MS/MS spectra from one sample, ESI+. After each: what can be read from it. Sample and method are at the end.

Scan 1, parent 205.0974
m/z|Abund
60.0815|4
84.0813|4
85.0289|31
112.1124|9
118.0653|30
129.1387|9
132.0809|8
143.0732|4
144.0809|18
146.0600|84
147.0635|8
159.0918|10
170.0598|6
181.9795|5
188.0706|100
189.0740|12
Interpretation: Likely Tryptophan, NC(Cc1c[nH]c2ccccc12)C(=O)O (C11H12N2O2, [M+H]+). RT = 0.7 min.
Possible structures for C11H12N2O2 [M+H]+ (probability): Tryptophan, NC(Cc1c[nH]c2ccccc12)C(=O)O: 82% | other: 18%
Peak assignments: 84.0813: C5H10N+ | 85.0289: C4H5O2+ | 118.0653: C8H8N+ | 132.0809: C9H10N+ | 144.0809: C10H10N+ | 146.0600: C9H8NO+ | 159.0918: C10H11N2+ tryptophan immonium | 170.0598: C11H8NO+ | 188.0706: C11H10NO2+

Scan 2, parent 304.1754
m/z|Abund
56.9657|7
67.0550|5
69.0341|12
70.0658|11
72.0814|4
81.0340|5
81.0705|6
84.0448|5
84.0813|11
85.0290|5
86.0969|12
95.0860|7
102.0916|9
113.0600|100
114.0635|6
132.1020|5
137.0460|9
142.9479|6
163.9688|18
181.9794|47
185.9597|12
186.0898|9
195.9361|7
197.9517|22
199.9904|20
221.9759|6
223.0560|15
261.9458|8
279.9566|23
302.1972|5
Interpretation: Likely C=C(C)C(=O)OCCOCCOCCOC(=O)C(=C)C (C14H22O6, [M+NH4]+). RT = 0.8 min

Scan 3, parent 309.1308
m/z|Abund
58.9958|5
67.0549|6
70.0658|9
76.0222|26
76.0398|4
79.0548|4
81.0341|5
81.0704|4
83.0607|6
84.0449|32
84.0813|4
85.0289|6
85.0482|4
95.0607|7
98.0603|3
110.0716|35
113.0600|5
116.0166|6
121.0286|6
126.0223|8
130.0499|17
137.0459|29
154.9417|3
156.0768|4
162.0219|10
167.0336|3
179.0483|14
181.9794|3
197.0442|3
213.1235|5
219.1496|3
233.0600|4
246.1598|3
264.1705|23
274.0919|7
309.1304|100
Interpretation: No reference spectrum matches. No formula scored well. Fragments with one fitting formula: 156.0768 C6H10N3O2+, 130.0499 C5H8NO3+, 113.0600 C6H9O2+, 110.0716 C5H8N3+, 98.0603 C5H8NO+, 95.0607 C5H7N2+, 85.0289 C4H5O2+, 84.0813 C5H10N+, 84.0449 C4H6NO+, 83.0607 C4H7N2+, 81.0704 C6H9+, 81.0341 C5H5O+, 79.0548 C6H7+, 76.0398 C2H6NO2+, 70.0658 C4H8N+, 67.0549 C5H7+. Often a marker: 110.0716 (histidine immonium), 84.0449 (glutamate or glutamine fragment), 70.0658 (proline immonium); isomers are possible. RT = 0.7 min

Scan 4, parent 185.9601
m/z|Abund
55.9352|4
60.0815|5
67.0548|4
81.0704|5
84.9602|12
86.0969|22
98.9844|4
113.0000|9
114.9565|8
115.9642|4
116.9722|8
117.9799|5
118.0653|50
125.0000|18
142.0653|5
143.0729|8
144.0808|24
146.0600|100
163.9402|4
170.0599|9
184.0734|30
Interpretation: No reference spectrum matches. No formula scored well. RT = 0.7 min

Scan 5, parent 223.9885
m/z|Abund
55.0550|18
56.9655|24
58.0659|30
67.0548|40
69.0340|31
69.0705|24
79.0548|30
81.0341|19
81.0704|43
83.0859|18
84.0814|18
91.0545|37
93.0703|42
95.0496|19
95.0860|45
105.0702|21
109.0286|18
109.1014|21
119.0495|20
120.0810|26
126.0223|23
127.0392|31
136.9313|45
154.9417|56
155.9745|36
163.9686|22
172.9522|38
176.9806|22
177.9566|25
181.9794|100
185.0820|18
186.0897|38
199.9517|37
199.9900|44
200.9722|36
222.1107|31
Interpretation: Reads as inorganic or metal-containing ion. A better scan would help confirm this. RT = 0.7 min

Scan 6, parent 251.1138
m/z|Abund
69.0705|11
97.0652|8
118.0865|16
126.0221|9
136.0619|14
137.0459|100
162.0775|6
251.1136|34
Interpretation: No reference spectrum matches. Tentative formulas, best first: C11H15N4O3+, score 0.85. Assuming C11H15N4O3+: assigned ions: 137.0459 C5H5N4O+, 118.0865 C5H12NO2+, 97.0652 C6H9O+, 69.0705 C5H9+. RT = 0.7 min

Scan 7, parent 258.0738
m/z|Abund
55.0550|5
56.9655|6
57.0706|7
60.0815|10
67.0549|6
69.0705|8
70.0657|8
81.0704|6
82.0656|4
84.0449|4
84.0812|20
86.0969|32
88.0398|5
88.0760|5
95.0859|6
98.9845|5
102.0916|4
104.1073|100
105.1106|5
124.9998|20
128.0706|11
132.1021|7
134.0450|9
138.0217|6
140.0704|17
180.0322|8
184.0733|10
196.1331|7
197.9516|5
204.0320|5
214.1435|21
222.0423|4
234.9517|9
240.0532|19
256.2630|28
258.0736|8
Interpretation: Likely pantothenic acid, CC(C)(CO)C(O)C(=O)NCCC(=O)O (C9H17NO5, [M+K]+). Another ion of the same compound would help confirm this. RT = 0.8 min.
Peak assignments: 55.0550: C4H7+ | 57.0706: C4H9+ | 60.0815: C3H10N+ | 67.0549: C5H7+ | 69.0705: C5H9+ | 70.0657: C4H8N+ | 81.0704: C6H9+ | 82.0656: C5H8N+ | 84.0449: C4H6NO+ | 84.0812: C5H10N+ | 86.0969: C5H12N+ | 88.0398: C3H6NO2+ | 88.0760: C4H10NO+ | 95.0859: C7H11+ | 98.9845: C2H4KO2+ | 102.0916: C5H12NO+ | 104.1073: C5H14NO+ | 124.9998: C4H6KO2+ | 128.0706: C6H10NO2+ | 132.1021: C6H14NO2+ | 134.0450: C4H8NO4+ | 140.0704: C7H10NO2+ | 184.0733: C7H15KNO2+ | 258.0736: C9H17KNO5+ (precursor)

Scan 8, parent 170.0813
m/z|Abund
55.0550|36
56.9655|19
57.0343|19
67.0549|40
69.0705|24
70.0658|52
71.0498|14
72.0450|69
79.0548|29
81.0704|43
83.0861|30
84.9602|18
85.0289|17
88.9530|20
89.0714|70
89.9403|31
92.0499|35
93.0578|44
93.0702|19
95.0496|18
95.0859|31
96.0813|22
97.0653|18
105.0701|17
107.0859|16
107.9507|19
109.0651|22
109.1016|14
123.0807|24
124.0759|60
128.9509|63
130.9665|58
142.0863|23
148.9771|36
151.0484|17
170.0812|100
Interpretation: The ion is C8H12NO3+. RT = 0.7 min.
Peak assignments: 55.0550: C4H7+ | 57.0343: C3H5O+ | 67.0549: C5H7+ | 69.0705: C5H9+ | 70.0658: C4H8N+ | 71.0498: C4H7O+ | 72.0450: C3H6NO+ | 79.0548: C6H7+ | 81.0704: C6H9+ | 83.0861: C6H11+ | 85.0289: C4H5O2+ | 92.0499: C6H6N+ | 93.0578: C6H7N+• | 93.0702: C7H9+ | 95.0496: C6H7O+ | 95.0859: C7H11+ | 96.0813: C6H10N+ | 97.0653: C6H9O+ | 109.0651: C7H9O+ | 124.0759: C7H10NO+ | 142.0863: C7H12NO2+ | 170.0812: C8H12NO3+ (precursor)

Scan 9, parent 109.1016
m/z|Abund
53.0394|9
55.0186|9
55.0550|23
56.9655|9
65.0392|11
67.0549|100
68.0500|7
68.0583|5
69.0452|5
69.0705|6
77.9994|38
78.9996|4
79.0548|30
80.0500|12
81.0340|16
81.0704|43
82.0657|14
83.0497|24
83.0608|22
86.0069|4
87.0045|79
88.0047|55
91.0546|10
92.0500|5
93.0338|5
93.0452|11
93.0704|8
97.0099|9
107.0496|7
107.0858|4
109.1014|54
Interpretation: The ion is C8H13+. Possibly formed in the source. RT = 0.8 min

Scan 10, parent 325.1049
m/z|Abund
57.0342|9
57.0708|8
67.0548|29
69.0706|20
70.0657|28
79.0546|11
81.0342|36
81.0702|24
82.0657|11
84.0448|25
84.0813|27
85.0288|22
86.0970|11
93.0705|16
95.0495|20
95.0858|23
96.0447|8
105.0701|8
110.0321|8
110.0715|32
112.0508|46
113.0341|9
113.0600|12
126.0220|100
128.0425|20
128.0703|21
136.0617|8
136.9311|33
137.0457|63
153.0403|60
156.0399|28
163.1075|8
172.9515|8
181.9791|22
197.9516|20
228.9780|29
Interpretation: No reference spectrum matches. No formula scored well. Fragments with one fitting formula: 163.1075 C6H15N2O3+, 113.0600 C6H9O2+, 112.0508 C4H6N3O+, 110.0715 C5H8N3+, 105.0701 C8H9+, 96.0447 C5H6NO+, 95.0858 C7H11+, 95.0495 C6H7O+, 93.0705 C7H9+, 86.0970 C5H12N+, 85.0288 C4H5O2+, 84.0813 C5H10N+, 84.0448 C4H6NO+, 82.0657 C5H8N+, 81.0702 C6H9+, 81.0342 C5H5O+, 79.0546 C6H7+, 70.0657 C4H8N+, 69.0706 C5H9+, 67.0548 C5H7+, 57.0342 C3H5O+. Often a marker: 110.0715 (histidine immonium), 84.0813 (lysine or pipecolate immonium), 84.0448 (glutamate or glutamine fragment); isomers are possible. RT = 0.7 min

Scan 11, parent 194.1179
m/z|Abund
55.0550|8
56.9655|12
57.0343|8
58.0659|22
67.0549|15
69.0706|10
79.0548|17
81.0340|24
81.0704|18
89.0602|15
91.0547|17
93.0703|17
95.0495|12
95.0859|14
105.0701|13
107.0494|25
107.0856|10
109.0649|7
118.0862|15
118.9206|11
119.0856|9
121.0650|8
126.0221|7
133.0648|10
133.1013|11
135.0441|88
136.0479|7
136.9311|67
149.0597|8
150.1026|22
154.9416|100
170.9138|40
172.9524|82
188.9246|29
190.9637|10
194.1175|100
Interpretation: Likely formula C11H15NO2 ([M+H]+, ion C11H16NO2+). RT = 0.8 min

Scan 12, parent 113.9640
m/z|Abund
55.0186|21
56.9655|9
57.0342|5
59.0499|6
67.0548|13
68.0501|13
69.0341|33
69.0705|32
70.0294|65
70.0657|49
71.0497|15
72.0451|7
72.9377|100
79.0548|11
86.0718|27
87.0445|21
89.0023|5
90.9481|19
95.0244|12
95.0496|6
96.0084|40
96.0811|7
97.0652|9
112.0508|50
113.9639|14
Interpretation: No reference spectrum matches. No formula scored well. RT = 0.8 min

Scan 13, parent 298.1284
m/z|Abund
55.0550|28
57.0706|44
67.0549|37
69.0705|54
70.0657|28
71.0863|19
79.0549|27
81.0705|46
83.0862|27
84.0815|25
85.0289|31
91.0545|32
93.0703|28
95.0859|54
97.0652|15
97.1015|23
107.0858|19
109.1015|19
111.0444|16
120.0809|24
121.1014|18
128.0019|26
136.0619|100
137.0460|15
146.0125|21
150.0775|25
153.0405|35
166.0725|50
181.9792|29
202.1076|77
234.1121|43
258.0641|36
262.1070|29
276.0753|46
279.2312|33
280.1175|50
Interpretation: Tentative composition C14H20NO6+. A better scan would help confirm this. RT = 0.7 min.
Peak assignments: 55.0550: C4H7+ | 57.0706: C4H9+ | 67.0549: C5H7+ | 69.0705: C5H9+ | 70.0657: C4H8N+ | 71.0863: C5H11+ | 79.0549: C6H7+ | 81.0705: C6H9+ | 83.0862: C6H11+ | 84.0815: C5H10N+ | 85.0289: C4H5O2+ | 91.0545: C7H7+ | 93.0703: C7H9+ | 95.0859: C7H11+ | 97.0652: C6H9O+ | 97.1015: C7H13+ | 107.0858: C8H11+ | 109.1015: C8H13+ | 111.0444: C6H7O2+ | 120.0809: C8H10N+ | 121.1014: C9H13+ | 150.0775: C5H12NO4+ | 153.0405: C4H9O6+ | 166.0725: C5H12NO5+ | 202.1076: C9H16NO4+ | 234.1121: C13H16NO3+ | 262.1070: C14H16NO4+ | 280.1175: C14H18NO5+

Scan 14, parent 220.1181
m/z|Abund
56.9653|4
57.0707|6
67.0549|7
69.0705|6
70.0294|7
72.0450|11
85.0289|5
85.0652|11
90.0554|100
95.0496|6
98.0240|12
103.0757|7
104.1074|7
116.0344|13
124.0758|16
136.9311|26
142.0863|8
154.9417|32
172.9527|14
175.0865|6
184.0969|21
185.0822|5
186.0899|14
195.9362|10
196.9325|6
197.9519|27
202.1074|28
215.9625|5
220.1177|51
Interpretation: Likely pantothenic acid, CC(C)(CO)C(O)C(=O)NCCC(=O)O (C9H17NO5, [M+H]+). RT = 0.8 min.
Possible structures for C9H17NO5 [M+H]+ (probability): pantothenic acid, CC(C)(CO)C(O)C(=O)NCCC(=O)O: 86% | other: 14%
Peak assignments: 57.0707: C4H9+ | 67.0549: C5H7+ | 69.0705: C5H9+ | 70.0294: C3H4NO+ | 72.0450: C3H6NO+ | 85.0289: C4H5O2+ | 85.0652: C5H9O+ | 90.0554: C3H8NO2+ | 95.0496: C6H7O+ | 98.0240: C4H4NO2+ | 103.0757: C5H11O2+ | 104.1074: C5H14NO+ | 116.0344: C4H6NO3+ | 124.0758: C7H10NO+ | 142.0863: C7H12NO2+ | 184.0969: C9H14NO3+ | 185.0822: C9H13O4+ | 202.1074: C9H16NO4+ | 220.1177: C9H18NO5+ (precursor)

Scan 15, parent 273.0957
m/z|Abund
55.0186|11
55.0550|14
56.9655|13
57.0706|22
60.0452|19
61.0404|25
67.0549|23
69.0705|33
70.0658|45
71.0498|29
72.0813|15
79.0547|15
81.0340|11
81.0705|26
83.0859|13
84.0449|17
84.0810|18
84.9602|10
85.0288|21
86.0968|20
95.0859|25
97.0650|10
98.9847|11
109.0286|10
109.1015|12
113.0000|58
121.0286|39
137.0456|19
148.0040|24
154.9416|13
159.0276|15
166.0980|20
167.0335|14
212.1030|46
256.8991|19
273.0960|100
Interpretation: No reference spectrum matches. No formula scored well. Neutral losses: C6H8O6 to 97.0650. Fragments with one fitting formula: 166.0980 C8H12N3O+, 109.1015 C8H13+, 109.0286 C6H5O2+, 97.0650 C6H9O+, 95.0859 C7H11+, 86.0968 C5H12N+, 85.0288 C4H5O2+, 84.0810 C5H10N+, 84.0449 C4H6NO+, 83.0859 C6H11+, 81.0705 C6H9+, 81.0340 C5H5O+, 79.0547 C6H7+, 72.0813 C4H10N+, 71.0498 C4H7O+, 70.0658 C4H8N+, 69.0705 C5H9+, 67.0549 C5H7+, 60.0452 C2H6NO+, 57.0706 C4H9+, 55.0550 C4H7+, 55.0186 C3H3O+. Often a marker: 86.0968 (leucine or isoleucine immonium), 84.0810 (lysine or pipecolate immonium), 84.0449 (glutamate or glutamine fragment); isomers are possible. RT = 0.7 min

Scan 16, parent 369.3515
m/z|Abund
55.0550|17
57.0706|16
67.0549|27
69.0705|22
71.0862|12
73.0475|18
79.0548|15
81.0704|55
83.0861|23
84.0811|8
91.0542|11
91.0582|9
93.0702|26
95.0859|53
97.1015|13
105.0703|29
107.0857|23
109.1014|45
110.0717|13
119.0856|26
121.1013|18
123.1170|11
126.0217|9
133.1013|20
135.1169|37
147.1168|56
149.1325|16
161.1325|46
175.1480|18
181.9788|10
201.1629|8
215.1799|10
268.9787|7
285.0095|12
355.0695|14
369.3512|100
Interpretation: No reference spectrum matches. No formula scored well. Fragments with one fitting formula: 161.1325 C12H17+, 149.1325 C11H17+, 147.1168 C11H15+, 135.1169 C10H15+, 133.1013 C10H13+, 123.1170 C9H15+, 121.1013 C9H13+, 119.0856 C9H11+, 110.0717 C5H8N3+, 109.1014 C8H13+, 107.0857 C8H11+, 105.0703 C8H9+, 97.1015 C7H13+, 95.0859 C7H11+, 93.0702 C7H9+, 91.0542 C7H7+, 84.0811 C5H10N+, 83.0861 C6H11+, 81.0704 C6H9+, 79.0548 C6H7+, 71.0862 C5H11+, 69.0705 C5H9+, 67.0549 C5H7+, 57.0706 C4H9+, 55.0550 C4H7+. Often a marker: 110.0717 (histidine immonium), 91.0542 (benzyl or tropylium); isomers are possible. RT = 0.8 min

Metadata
Species: Mus musculus
Mass spectrometer: Q Exactive
Sample metadata: latitude and longitude as deposited: 35.19 N, 97.44 W; material: heart slices; method: C8 column, positive mode, Q Exactive; extract: aqueous only, no organic extraction
Project: Carnitine Heart Slices Positive Mode 452019
MassIVE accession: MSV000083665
